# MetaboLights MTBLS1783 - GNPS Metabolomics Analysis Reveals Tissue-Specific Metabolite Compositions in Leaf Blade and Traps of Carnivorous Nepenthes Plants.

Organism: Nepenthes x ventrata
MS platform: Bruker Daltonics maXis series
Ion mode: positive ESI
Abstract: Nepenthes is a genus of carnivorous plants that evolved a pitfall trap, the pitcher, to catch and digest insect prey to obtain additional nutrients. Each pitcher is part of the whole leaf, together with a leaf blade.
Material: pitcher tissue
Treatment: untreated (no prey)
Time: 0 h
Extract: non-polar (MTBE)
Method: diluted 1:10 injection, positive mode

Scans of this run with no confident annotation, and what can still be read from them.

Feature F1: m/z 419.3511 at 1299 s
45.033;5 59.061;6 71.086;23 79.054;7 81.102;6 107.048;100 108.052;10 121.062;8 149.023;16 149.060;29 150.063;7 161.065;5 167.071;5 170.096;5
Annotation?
Likely formula C27H46O3 ([M+H]+, ion C27H47O3+). Likely class: Fatty Acyls.
Peak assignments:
- m/z 45.033 C2H5O+
- m/z 71.086 C5H11+
- m/z 79.054 C6H7+
- m/z 107.048 C7H7O+
- m/z 149.060 C9H9O2+
- m/z 167.071 C9H11O3+
Possible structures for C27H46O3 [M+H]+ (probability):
- 29% octadecyl 3-(4-hydroxyphenyl)propanoate, CCCCCCCCCCCCCCCCCCOC(=O)CCc1ccc(O)cc1
- 71% none of these

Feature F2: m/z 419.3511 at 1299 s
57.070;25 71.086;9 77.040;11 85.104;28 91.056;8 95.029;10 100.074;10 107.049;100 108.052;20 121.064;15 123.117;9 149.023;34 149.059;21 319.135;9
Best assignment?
Likely formula C27H46O3 ([M+H]+, ion C27H47O3+). A better scan would help confirm this.
Peak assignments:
- m/z 57.070 C4H9+
- m/z 71.086 C5H11+
- m/z 107.049 C7H7O+
- m/z 121.064 C8H9O+
- m/z 123.117 C9H15+
- m/z 149.059 C9H9O2+
Possible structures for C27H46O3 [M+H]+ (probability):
- 30% octadecyl 3-(4-hydroxyphenyl)propanoate, CCCCCCCCCCCCCCCCCCOC(=O)CCc1ccc(O)cc1
- 3% 3-(4-octadecoxyphenyl)propanoic acid, CCCCCCCCCCCCCCCCCCOc1ccc(CCC(=O)O)cc1
- 67% none of these

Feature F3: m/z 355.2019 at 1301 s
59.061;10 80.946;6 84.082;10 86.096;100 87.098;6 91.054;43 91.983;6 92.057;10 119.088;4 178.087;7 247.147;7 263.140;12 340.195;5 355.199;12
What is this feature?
Ranked ion formulas (unconfirmed): C21H27N2O3+ (score 0.32, explains 52%). Small ions: 91.054 C7H7+, 86.096 C5H12N+, 59.061 C2H7N2+.

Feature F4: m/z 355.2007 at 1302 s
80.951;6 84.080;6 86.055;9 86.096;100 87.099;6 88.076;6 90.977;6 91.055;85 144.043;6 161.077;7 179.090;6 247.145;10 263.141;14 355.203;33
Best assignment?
Ranked ion formulas (unconfirmed): C21H27N2O3+ (score 0.62, explains 69%). If right, neutral C21H26N2O3, [M+H]+. Assuming C21H27N2O3+: peaks explained: 247.145 C14H19N2O2+, 144.043 C9H6NO+, 91.055 C7H7+, 88.076 C4H10NO+, 86.096 C5H12N+, 84.080 C5H10N+.

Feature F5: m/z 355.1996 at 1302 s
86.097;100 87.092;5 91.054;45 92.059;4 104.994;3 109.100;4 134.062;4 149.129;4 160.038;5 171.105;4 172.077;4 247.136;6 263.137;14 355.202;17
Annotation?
Ranked ion formulas (unconfirmed): C21H27N2O3+ (score 0.52, explains 69%). If right, neutral C21H26N2O3, [M+H]+. Assuming C21H27N2O3+: fragment formulas: 263.137 C14H19N2O3+, 160.038 C9H6NO2+, 109.100 C8H13+, 91.054 C7H7+, 87.092 C4H11N2+, 86.097 C5H12N+.

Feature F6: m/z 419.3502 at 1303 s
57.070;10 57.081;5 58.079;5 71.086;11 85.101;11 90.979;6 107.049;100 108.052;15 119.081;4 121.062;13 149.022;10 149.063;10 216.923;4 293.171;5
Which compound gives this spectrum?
Likely formula C27H46O3 ([M+H]+, ion C27H47O3+). A better scan would help confirm this.
Peak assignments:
- m/z 57.070 C4H9+
- m/z 71.086 C5H11+
- m/z 85.101 C6H13+
- m/z 107.049 C7H7O+
Possible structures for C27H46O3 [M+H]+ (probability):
- 30% octadecyl 3-(4-hydroxyphenyl)propanoate, CCCCCCCCCCCCCCCCCCOC(=O)CCc1ccc(O)cc1
- 3% 3-(4-octadecoxyphenyl)propanoic acid, CCCCCCCCCCCCCCCCCCOc1ccc(CCC(=O)O)cc1
- 67% none of these

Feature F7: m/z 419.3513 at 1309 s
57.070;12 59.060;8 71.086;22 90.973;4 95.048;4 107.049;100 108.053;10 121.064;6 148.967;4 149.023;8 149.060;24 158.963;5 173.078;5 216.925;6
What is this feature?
Likely formula C27H46O3 ([M+H]+, ion C27H47O3+). Likely class: Fatty Acyls.
Peak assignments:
- m/z 57.070 C4H9+
- m/z 71.086 C5H11+
- m/z 95.048 C6H7O+
- m/z 107.049 C7H7O+
- m/z 121.064 C8H9O+
- m/z 149.060 C9H9O2+
Possible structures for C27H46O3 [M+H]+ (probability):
- 29% octadecyl 3-(4-hydroxyphenyl)propanoate, CCCCCCCCCCCCCCCCCCOC(=O)CCc1ccc(O)cc1
- 71% none of these

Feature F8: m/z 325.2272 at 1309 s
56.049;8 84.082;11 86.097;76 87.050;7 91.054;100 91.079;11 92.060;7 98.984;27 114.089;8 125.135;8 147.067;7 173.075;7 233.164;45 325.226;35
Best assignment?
Likely Denatonium, CC[N+](CC)(CC(=O)Nc1c(C)cccc1C)Cc1ccccc1 (C21H29N2O, [M]+). Likely class: Carboxylic acids and derivatives.
Peak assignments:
- m/z 56.049 C3H6N+
- m/z 86.097 C5H12N+
- m/z 91.054 C7H7+ benzyl/tropylium
- m/z 233.164 C14H21N2O+ loss of C7H8
- m/z 325.226 C21H29N2O+ (precursor)
Possible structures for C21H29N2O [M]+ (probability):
- 87% Denatonium, CC[N+](CC)(CC(=O)Nc1c(C)cccc1C)Cc1ccccc1
- 13% none of these

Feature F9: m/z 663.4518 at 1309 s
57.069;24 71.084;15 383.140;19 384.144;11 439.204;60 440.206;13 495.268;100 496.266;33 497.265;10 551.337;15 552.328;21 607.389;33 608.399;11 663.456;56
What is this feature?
Likely Tris(2,4-di-tert-butylphenyl)phosphate, CC(C)(C)c1ccc(OP(=O)(Oc2ccc(C(C)(C)C)cc2C(C)(C)C)Oc2ccc(C(C)(C)C)cc2C(C)(C)C)c(C(C)(C)C)c1 (C42H63O4P, [M+H]+). Likely class: Organic phosphoric acids and derivatives.
Peak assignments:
- m/z 57.069 C4H9+ from *C(C)(C)C
- m/z 383.140 C22H24O4P+
- m/z 439.204 C26H32O4P+
- m/z 495.268 C30H40O4P+
- m/z 607.389 C38H56O4P+ loss of C4H8
- m/z 663.456 C42H64O4P+ (precursor)
Possible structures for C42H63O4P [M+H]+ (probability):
- 76% Tris(2,4-di-tert-butylphenyl)phosphate, CC(C)(C)c1ccc(OP(=O)(Oc2ccc(C(C)(C)C)cc2C(C)(C)C)Oc2ccc(C(C)(C)C)cc2C(C)(C)C)c(C(C)(C)C)c1
- 24% none of these

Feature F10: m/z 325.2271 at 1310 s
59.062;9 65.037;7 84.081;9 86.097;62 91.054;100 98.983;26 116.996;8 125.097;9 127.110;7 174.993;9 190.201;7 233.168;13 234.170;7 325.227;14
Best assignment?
Likely Denatonium, CC[N+](CC)(CC(=O)Nc1c(C)cccc1C)Cc1ccccc1 (C21H29N2O, [M]+). Likely class: Carboxylic acids and derivatives.
Peak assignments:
- m/z 65.037 C5H5+
- m/z 84.081 C5H10N+
- m/z 86.097 C5H12N+
- m/z 91.054 C7H7+ benzyl/tropylium
- m/z 125.097 C8H13O+
- m/z 325.227 C21H29N2O+ (precursor)
Possible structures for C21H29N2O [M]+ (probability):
- 86% Denatonium, CC[N+](CC)(CC(=O)Nc1c(C)cccc1C)Cc1ccccc1
- 14% none of these

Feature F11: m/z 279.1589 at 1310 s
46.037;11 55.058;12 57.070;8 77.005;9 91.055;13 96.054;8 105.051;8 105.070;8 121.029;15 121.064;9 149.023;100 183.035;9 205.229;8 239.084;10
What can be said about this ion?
Likely formula C16H22O4 ([M+H]+, ion C16H23O4+). Likely class: Benzene and substituted derivatives.
Peak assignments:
- m/z 57.070 C4H9+
- m/z 91.055 C7H7+
- m/z 105.070 C8H9+
- m/z 121.029 C7H5O2+
- m/z 121.064 C8H9O+
- m/z 149.023 C8H5O3+
Possible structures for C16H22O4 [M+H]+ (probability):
- 26% Dibutyl phthalate, CCCCOC(=O)c1ccccc1C(=O)OCCCC
- 10% Diisobutyl phthalate, CC(C)COC(=O)c1ccccc1C(=O)OCC(C)C
- 7% O=C1CCC2(CC1)OOC1(O2)C2CC3CC(C2)CC1C3
- 4% Butyl isobutyl phthalate, CCCCOC(=O)c1ccccc1C(=O)OCC(C)C
- 53% none of these

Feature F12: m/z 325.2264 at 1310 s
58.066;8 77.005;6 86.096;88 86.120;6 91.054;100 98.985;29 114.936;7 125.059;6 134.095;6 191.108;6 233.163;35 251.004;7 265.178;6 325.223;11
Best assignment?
Likely Denatonium, CC[N+](CC)(CC(=O)Nc1c(C)cccc1C)Cc1ccccc1 (C21H29N2O, [M]+). Likely class: Carboxylic acids and derivatives.
Peak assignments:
- m/z 86.096 C5H12N+
- m/z 91.054 C7H7+ benzyl/tropylium
- m/z 134.095 C9H12N+
- m/z 233.163 C14H21N2O+ loss of C7H8
- m/z 325.223 C21H29N2O+ (precursor)
Possible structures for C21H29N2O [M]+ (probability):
- 86% Denatonium, CC[N+](CC)(CC(=O)Nc1c(C)cccc1C)Cc1ccccc1
- 14% none of these

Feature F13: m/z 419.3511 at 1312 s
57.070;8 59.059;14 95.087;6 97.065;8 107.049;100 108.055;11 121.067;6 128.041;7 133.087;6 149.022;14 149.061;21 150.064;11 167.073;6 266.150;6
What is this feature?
[M+H]+ of C27H46O3; a weak lead is octadecyl 3-(4-hydroxyphenyl)propanoate, CCCCCCCCCCCCCCCCCCOC(=O)CCc1ccc(O)cc1 or something close to it. A better scan would help confirm this.
Peak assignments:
- m/z 57.070 C4H9+
- m/z 95.087 C7H11+
- m/z 97.065 C6H9O+
- m/z 107.049 C7H7O+
Possible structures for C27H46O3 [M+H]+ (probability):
- 68% octadecyl 3-(4-hydroxyphenyl)propanoate, CCCCCCCCCCCCCCCCCCOC(=O)CCc1ccc(O)cc1
- 32% none of these

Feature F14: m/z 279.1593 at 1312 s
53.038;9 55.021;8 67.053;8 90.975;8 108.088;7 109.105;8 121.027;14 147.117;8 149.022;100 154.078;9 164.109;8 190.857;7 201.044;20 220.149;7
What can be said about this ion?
Likely formula C16H22O4 ([M+H]+, ion C16H23O4+). Likely class: Benzene and substituted derivatives.
Peak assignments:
- m/z 53.038 C4H5+
- m/z 121.027 C7H5O2+
- m/z 147.117 C11H15+
- m/z 149.022 C8H5O3+

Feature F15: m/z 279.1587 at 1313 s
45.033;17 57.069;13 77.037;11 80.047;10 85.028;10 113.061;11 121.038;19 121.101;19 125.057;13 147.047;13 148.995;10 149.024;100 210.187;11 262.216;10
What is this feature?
Likely formula C16H22O4 ([M+H]+, ion C16H23O4+). Likely class: Benzene and substituted derivatives.
Peak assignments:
- m/z 45.033 C2H5O+
- m/z 57.069 C4H9+
- m/z 77.037 C6H5+
- m/z 85.028 C4H5O2+
- m/z 113.061 C6H9O2+
- m/z 121.101 C9H13+
- m/z 149.024 C8H5O3+
Possible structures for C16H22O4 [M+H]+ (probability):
- 14% Dibutyl phthalate, CCCCOC(=O)c1ccccc1C(=O)OCCCC
- 4% Octyl hydrogen phthalate, CCCCCCCCOC(=O)c1ccccc1C(=O)O
- 4% Diisobutyl phthalate, CC(C)COC(=O)c1ccccc1C(=O)OCC(C)C
- 3% Butyl isobutyl phthalate, CCCCOC(=O)c1ccccc1C(=O)OCC(C)C
- 75% none of these

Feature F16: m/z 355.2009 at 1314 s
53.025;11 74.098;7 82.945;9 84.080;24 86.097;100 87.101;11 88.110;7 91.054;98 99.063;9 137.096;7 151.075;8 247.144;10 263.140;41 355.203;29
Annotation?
Ranked ion formulas (unconfirmed): C21H27N2O3+ (score 0.67, explains 71%). If right, neutral C21H26N2O3, [M+H]+. Assuming C21H27N2O3+: main product ions: 263.140 C14H19N2O3+, 247.144 C14H19N2O2+, 151.075 C9H11O2+, 137.096 C9H13O+, 91.054 C7H7+, 86.097 C5H12N+, 84.080 C5H10N+.

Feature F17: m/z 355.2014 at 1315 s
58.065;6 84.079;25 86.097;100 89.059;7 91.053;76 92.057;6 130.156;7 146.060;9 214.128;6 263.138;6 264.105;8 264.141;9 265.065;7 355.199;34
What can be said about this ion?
Small ions: 89.059 C4H9O2+, 86.097 C5H12N+, 58.065 C3H8N+.

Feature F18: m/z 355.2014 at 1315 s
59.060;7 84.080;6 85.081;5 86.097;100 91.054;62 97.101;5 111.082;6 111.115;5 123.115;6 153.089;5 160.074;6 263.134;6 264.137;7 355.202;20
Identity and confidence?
Small ions: 97.101 C7H13+, 91.054 C7H7+, 86.097 C5H12N+, 84.080 C5H10N+, 59.060 C2H7N2+.

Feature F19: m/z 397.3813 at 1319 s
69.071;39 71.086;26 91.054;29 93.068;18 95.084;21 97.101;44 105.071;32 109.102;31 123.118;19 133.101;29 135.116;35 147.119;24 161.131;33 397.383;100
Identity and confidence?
Best ion formula, uncertain: C29H49+.
Peak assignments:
- m/z 71.086 C5H11+
- m/z 91.054 C7H7+
- m/z 95.084 C7H11+
- m/z 97.101 C7H13+
- m/z 105.071 C8H9+
- m/z 109.102 C8H13+
- m/z 123.118 C9H15+
- m/z 133.101 C10H13+
- m/z 135.116 C10H15+
- m/z 161.131 C12H17+
- m/z 397.383 C29H49+ (precursor)
Possible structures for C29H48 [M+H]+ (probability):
- 14% CC1CCC2(C)C(=CCC3C2CCC2(C)C(C(C)C=CC(C)C(C)C)CCC32)C1
- 12% CC(C)C(C)C=CCC(C)C1CCC2C3CC=C4CCCCC4(C)C3CCC12C
- 10% C=CC(CCCC(C)C)C1CCC2C3CC=C4CC(C)CCC4(C)C3CCC12C
- 7% C=CC(C)CCCC(C)C1CCC2C3CC=C4CC(C)CCC4(C)C3CCC12C
- 57% none of these

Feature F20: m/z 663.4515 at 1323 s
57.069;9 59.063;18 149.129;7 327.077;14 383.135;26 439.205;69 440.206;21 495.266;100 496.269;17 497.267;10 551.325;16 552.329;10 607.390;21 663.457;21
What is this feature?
Likely formula C42H63O4P ([M+H]+, ion C42H64O4P+). Likely class: Organic phosphoric acids and derivatives.
Peak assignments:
- m/z 57.069 C4H9+
- m/z 439.205 C26H32O4P+
- m/z 495.266 C30H40O4P+
- m/z 551.325 C34H48O4P+
- m/z 607.390 C38H56O4P+ loss of C4H8
- m/z 663.457 C42H64O4P+ (precursor)
Possible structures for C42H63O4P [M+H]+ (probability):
- 34% Tris(2,4-di-tert-butylphenyl)phosphate, CC(C)(C)c1ccc(OP(=O)(Oc2ccc(C(C)(C)C)cc2C(C)(C)C)Oc2ccc(C(C)(C)C)cc2C(C)(C)C)c(C(C)(C)C)c1
- 13% tris(2,6-ditert-butylphenyl) phosphate, CC(C)(C)c1cccc(C(C)(C)C)c1OP(=O)(Oc1c(C(C)(C)C)cccc1C(C)(C)C)Oc1c(C(C)(C)C)cccc1C(C)(C)C
- 5% tris(2,5-ditert-butylphenyl) phosphate, CC(C)(C)c1ccc(C(C)(C)C)c(OP(=O)(Oc2cc(C(C)(C)C)ccc2C(C)(C)C)Oc2cc(C(C)(C)C)ccc2C(C)(C)C)c1
- 4% tris(2,3-ditert-butylphenyl) phosphate, CC(C)(C)c1cccc(OP(=O)(Oc2cccc(C(C)(C)C)c2C(C)(C)C)Oc2cccc(C(C)(C)C)c2C(C)(C)C)c1C(C)(C)C
- 44% none of these

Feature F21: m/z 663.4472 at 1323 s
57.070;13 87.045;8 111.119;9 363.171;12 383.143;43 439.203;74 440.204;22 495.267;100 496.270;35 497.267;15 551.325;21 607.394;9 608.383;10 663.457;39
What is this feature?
Small ions: 87.045 C4H7O2+, 57.070 C4H9+.

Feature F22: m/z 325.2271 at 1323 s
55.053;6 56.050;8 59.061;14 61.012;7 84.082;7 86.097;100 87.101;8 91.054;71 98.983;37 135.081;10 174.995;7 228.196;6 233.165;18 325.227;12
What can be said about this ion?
Likely Denatonium, CC[N+](CC)(CC(=O)Nc1c(C)cccc1C)Cc1ccccc1 (C21H29N2O, [M]+). Likely class: Carboxylic acids and derivatives.
Peak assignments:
- m/z 55.053 C4H7+
- m/z 56.050 C3H6N+
- m/z 59.061 C2H7N2+
- m/z 86.097 C5H12N+
- m/z 91.054 C7H7+ benzyl/tropylium
- m/z 135.081 C9H11O+
- m/z 233.165 C14H21N2O+ loss of C7H8
- m/z 325.227 C21H29N2O+ (precursor)
Possible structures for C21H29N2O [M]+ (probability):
- 86% Denatonium, CC[N+](CC)(CC(=O)Nc1c(C)cccc1C)Cc1ccccc1
- 14% none of these

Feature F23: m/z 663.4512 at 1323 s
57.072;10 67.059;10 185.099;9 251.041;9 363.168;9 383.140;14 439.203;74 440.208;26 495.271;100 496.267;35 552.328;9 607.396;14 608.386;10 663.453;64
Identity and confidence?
The ion is C42H64O4P+. A better scan would help confirm this.

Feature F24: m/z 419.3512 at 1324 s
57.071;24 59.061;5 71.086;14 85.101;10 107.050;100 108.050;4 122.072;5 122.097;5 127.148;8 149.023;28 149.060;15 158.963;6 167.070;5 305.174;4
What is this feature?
Likely formula C27H46O3 ([M+H]+, ion C27H47O3+). Likely class: Fatty Acyls.
Peak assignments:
- m/z 57.071 C4H9+
- m/z 71.086 C5H11+
- m/z 85.101 C6H13+
- m/z 107.050 C7H7O+
- m/z 127.148 C9H19+
- m/z 149.060 C9H9O2+
- m/z 167.070 C9H11O3+
Possible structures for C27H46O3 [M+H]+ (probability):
- 29% octadecyl 3-(4-hydroxyphenyl)propanoate, CCCCCCCCCCCCCCCCCCOC(=O)CCc1ccc(O)cc1
- 71% none of these

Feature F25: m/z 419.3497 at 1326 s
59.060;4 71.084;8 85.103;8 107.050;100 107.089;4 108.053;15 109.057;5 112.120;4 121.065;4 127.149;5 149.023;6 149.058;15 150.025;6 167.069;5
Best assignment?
Likely formula C27H46O3 ([M+H]+, ion C27H47O3+). A better scan would help confirm this.
Peak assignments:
- m/z 71.084 C5H11+
- m/z 107.050 C7H7O+
- m/z 121.065 C8H9O+
- m/z 127.149 C9H19+
- m/z 167.069 C9H11O3+
Possible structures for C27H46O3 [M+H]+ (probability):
- 30% octadecyl 3-(4-hydroxyphenyl)propanoate, CCCCCCCCCCCCCCCCCCOC(=O)CCc1ccc(O)cc1
- 3% 3-(4-octadecoxyphenyl)propanoic acid, CCCCCCCCCCCCCCCCCCOc1ccc(CCC(=O)O)cc1
- 67% none of these

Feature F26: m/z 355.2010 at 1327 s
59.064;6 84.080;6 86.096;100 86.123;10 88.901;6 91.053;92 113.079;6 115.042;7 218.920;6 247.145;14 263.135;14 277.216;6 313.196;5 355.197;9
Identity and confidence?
Best ion formula, uncertain: C21H27N2O3+. A better scan would help confirm this.
Peak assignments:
- m/z 84.080 C5H10N+
- m/z 86.096 C5H12N+
- m/z 91.053 C7H7+
- m/z 247.145 C14H19N2O2+
- m/z 355.197 C21H27N2O3+ (precursor)

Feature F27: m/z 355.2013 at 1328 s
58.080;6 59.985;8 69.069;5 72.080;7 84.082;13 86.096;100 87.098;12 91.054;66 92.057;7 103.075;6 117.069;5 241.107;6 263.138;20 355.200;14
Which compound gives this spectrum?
Best ion formula, uncertain: C21H27N2O3+. A better scan would help confirm this.
Peak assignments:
- m/z 69.069 C5H9+
- m/z 72.080 C4H10N+
- m/z 84.082 C5H10N+
- m/z 86.096 C5H12N+
- m/z 91.054 C7H7+
- m/z 103.075 C5H11O2+
- m/z 117.069 C9H9+
- m/z 263.138 C14H19N2O3+ loss of C7H8
- m/z 355.200 C21H27N2O3+ (precursor)

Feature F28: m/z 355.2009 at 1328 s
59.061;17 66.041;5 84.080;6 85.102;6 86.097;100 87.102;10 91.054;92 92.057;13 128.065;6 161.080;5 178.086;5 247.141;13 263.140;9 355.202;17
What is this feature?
Best ion formula, uncertain: C21H27N2O3+. A better scan would help confirm this.
Peak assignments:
- m/z 59.061 C2H7N2+
- m/z 84.080 C5H10N+
- m/z 85.102 C6H13+
- m/z 86.097 C5H12N+
- m/z 91.054 C7H7+
- m/z 178.086 C10H12NO2+
- m/z 263.140 C14H19N2O3+ loss of C7H8
- m/z 355.202 C21H27N2O3+ (precursor)

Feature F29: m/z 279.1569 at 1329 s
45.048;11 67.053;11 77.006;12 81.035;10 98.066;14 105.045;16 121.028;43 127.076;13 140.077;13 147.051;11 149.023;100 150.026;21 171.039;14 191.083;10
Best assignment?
Likely formula C16H22O4 ([M+H]+, ion C16H23O4+). Likely class: Benzene and substituted derivatives.
Peak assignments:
- m/z 81.035 C5H5O+
- m/z 121.028 C7H5O2+
- m/z 127.076 C7H11O2+
- m/z 149.023 C8H5O3+
Possible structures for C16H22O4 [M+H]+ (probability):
- 7% Diisobutyl phthalate, CC(C)COC(=O)c1ccccc1C(=O)OCC(C)C
- 5% Octyl hydrogen phthalate, CCCCCCCCOC(=O)c1ccccc1C(=O)O
- 4% Dibutyl phthalate, CCCCOC(=O)c1ccccc1C(=O)OCCCC
- 84% none of these
